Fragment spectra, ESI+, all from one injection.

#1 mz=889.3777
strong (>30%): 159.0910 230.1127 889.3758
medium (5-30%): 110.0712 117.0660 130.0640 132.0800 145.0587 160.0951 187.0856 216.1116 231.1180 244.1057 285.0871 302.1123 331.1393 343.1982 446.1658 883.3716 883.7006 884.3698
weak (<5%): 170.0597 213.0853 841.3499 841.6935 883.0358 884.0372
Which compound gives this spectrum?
Low-mass fragments fit 159.0910 C10H11N2+, 132.0800 C9H10N+. No formula scored well. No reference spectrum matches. Elutes at 3.6 min.

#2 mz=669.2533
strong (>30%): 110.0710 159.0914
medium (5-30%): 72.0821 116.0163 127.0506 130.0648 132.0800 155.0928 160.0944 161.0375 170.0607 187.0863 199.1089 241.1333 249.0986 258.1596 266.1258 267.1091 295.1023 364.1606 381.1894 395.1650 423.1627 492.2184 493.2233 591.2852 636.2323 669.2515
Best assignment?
Low-mass fragments fit 132.0800 C9H10N+, 130.0648 C9H8N+. No formula scored well. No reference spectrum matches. Elutes at 3.1 min.

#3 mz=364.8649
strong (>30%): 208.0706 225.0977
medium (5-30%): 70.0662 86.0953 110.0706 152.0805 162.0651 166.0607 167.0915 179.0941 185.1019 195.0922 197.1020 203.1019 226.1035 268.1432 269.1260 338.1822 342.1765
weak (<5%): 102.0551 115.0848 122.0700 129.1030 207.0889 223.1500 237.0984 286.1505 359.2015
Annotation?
Low-mass fragments fit 110.0706 C5H8N3+, 86.0953 C5H12N+. No formula scored well. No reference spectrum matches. Elutes at 3.3 min.

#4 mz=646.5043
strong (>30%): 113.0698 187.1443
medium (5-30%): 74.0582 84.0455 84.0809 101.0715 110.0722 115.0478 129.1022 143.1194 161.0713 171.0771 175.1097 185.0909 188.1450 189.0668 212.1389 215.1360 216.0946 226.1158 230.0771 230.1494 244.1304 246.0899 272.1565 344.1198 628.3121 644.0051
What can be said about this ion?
Low-mass fragments fit 101.0715 C4H9N2O+, 84.0809 C5H10N+. No formula scored well. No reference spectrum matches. Elutes at 3.0 min.

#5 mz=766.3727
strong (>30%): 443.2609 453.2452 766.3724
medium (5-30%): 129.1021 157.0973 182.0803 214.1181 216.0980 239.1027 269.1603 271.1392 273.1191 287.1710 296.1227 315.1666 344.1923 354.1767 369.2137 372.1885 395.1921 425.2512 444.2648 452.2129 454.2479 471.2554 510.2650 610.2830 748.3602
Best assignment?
Losses from the precursor: H2O to 748.3602. Ion C33H52N9O12+, likely [M+H]+ of C33H51N9O12; structure open. Elutes at 3.4 min.
Structure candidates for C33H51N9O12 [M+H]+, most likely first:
- CC(C)C(N)C(=O)NCC(=O)NCC(=O)NC(C(=O)NCC(=O)NC(C(=O)NCC(=O)NCC(=O)NC(Cc1ccc(O)cc1)C(=O)O)C(C)C)C(C)O (in silico) (0.09)
- CC(C)C(NC(=O)CN)C(=O)NCC(=O)NC(C(=O)NCC(=O)NC(C(=O)NCC(=O)NCC(=O)NC(Cc1ccc(O)cc1)C(=O)O)C(C)C)C(C)O (in silico) (0.03)
- not listed (0.88)

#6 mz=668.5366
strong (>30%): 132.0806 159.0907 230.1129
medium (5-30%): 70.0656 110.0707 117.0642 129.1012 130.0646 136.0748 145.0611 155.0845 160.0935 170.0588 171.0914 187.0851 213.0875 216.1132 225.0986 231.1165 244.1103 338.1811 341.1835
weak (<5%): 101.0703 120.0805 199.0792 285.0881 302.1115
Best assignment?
Low-mass fragments fit 159.0907 C10H11N2+, 132.0806 C9H10N+, 130.0646 C9H8N+. No formula scored well. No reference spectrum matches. Elutes at 3.7 min.

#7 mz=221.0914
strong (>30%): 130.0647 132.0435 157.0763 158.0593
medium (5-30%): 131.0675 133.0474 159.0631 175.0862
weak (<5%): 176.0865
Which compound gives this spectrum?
Losses from the precursor: CH2O2 to 175.0862, CH2O2 + H2O to 157.0763. Tentatively Oxindolylalanine, NC(CC1C(=O)Nc2ccccc21)C(=O)O (C11H12N2O3, [M+H]+). Elutes at 0.6 min.
Structure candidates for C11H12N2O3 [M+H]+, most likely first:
- Oxindolylalanine, NC(CC1C(=O)Nc2ccccc21)C(=O)O (0.55)
- O=C(O)C1CC2c3ccccc3NOC2N1 (0.06)
- O=C(O)C1CC2(O)c3ccccc3NC2N1 (0.05)
- not listed (0.34)

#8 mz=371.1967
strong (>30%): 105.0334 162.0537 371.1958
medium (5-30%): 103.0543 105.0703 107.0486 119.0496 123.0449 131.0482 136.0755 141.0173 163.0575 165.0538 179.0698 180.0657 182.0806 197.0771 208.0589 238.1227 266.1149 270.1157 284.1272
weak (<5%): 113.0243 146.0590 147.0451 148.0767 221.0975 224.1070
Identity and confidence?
Fragments: 162.0537 C9H8NO2+, 105.0334 C7H5O+. Tentative composition C21H27N2O4+. Elutes at 3.3 min.

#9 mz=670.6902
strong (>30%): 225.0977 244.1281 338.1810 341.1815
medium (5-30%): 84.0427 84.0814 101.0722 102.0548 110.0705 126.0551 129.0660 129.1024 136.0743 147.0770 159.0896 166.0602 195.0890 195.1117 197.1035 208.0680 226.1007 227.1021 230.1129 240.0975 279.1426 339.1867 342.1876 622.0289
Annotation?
Low-mass fragments fit 129.1024 C6H13N2O+, 110.0705 C5H8N3+, 102.0548 C4H8NO2+. No formula scored well. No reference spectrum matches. Elutes at 3.6 min.

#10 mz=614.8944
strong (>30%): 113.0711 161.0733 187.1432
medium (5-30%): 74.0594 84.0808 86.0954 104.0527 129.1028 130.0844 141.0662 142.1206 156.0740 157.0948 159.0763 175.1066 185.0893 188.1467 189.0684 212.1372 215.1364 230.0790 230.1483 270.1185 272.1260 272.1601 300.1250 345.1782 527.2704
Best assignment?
Low-mass fragments fit 129.1028 C6H13N2O+, 113.0711 C5H9N2O+, 86.0954 C5H12N+. No formula scored well. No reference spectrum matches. Elutes at 3.1 min.

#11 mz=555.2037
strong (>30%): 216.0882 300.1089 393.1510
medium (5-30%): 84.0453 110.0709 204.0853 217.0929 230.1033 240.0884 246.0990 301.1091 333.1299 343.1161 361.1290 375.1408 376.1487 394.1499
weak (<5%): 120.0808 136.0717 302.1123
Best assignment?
Losses from the precursor: C6H10O5 to 393.1510, C6H12O6 to 375.1408. No formula scored well. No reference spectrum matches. Elutes at 3.2 min.

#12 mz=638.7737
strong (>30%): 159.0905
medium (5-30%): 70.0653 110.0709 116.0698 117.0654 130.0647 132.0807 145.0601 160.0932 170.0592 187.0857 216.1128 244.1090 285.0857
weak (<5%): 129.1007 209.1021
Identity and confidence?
Low-mass fragments fit 132.0807 C9H10N+, 130.0647 C9H8N+, 116.0698 C5H10NO2+. No formula scored well. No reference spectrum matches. Elutes at 3.7 min.

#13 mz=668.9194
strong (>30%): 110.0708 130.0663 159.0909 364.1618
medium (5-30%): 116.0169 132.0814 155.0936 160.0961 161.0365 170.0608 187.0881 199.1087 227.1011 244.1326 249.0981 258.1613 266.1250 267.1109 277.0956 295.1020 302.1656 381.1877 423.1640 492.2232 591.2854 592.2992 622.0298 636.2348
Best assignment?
Low-mass fragments fit 159.0909 C10H11N2+, 132.0814 C9H10N+. No formula scored well. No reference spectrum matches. Elutes at 3.2 min.

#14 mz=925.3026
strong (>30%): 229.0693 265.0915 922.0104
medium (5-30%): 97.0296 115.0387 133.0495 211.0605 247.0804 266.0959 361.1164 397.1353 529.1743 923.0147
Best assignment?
Tentative composition C35H57O28+. Elutes at 2.7 min.

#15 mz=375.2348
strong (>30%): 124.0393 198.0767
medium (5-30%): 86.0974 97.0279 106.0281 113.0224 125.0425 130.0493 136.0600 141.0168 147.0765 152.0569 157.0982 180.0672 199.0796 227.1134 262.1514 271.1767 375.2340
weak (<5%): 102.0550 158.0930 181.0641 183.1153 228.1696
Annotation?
Low-mass fragments fit 130.0493 C5H8NO3+, 113.0224 C5H5O3+. No formula scored well. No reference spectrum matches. Elutes at 0.5 min.

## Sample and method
Source given for the study: food metagenome
Instrument: maXis
Preparation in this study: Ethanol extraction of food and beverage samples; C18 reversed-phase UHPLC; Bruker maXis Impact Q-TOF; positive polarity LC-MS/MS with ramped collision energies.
Sample: extract: ethanol; method: C18 RP-UHPLC, Bruker maXis Impact Q-TOF, positive mode LC-MS/MS; material: food and beverage
Data set: Global Foodomics dataset 3500
Tags: food
Repository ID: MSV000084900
